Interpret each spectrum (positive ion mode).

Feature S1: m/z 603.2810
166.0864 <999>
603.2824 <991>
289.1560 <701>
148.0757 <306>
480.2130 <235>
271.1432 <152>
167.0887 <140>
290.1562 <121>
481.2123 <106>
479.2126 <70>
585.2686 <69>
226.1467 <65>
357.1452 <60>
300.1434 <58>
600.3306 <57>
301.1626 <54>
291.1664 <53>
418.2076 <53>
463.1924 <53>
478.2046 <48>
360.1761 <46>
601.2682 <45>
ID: Tentative composition C33H39N4O7+. (p = 0.53). It comes off at 4.1 min.
Peak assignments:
148.0757 C9H10NO+
166.0864 C9H12NO2+
271.1432 C16H19N2O2+
289.1560 C16H21N2O3+
291.1664 C11H23N4O5+
300.1434 C14H22NO6+
357.1452 C19H21N2O5+
463.1924 C31H27O4+ (loss of C2H12N4O3)
478.2046 C31H28NO4+ (loss of C2H11N3O3)
480.2130 C26H30N3O6+ (loss of C7H9NO)
481.2123 C30H29N2O4+ (loss of C3H10N2O3)
585.2686 C33H37N4O6+ (loss of H2O)
603.2824 C33H39N4O7+ precursor

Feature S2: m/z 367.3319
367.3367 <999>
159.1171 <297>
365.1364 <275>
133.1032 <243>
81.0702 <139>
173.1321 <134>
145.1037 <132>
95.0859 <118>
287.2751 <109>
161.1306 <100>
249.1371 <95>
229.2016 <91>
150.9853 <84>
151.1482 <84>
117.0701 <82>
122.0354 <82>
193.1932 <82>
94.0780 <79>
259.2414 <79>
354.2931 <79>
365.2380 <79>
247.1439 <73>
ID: Low-mass fragments fit 159.1171 C12H15+, 151.1482 C11H19+, 117.0701 C9H9+, 95.0859 C7H11+, 81.0702 C6H9+. Formula: undetermined. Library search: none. It comes off at 7.8 min.

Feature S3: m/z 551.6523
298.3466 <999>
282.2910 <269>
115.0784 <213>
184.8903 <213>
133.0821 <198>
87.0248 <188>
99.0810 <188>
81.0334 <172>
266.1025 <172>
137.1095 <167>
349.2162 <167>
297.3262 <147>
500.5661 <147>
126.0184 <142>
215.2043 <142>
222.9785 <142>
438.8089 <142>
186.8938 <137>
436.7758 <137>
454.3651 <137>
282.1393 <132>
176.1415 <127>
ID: Low-mass fragments fit 126.0184 C5H4NO3+, 99.0810 C6H11O+. Formula: undetermined. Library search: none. It comes off at 8.7 min.

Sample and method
Organism or sample type: Homo sapiens
Acquired on: impact
Preparation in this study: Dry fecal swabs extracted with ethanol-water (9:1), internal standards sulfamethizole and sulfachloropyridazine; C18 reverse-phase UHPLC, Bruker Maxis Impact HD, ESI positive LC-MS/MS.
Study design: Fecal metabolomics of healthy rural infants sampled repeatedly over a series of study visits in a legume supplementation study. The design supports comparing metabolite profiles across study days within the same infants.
Material: feces
Clinical group: healthy
Extract: ethanol-water (9:1)
Time: day 0
Method: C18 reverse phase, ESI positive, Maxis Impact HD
Dataset: Malawi Legume Study
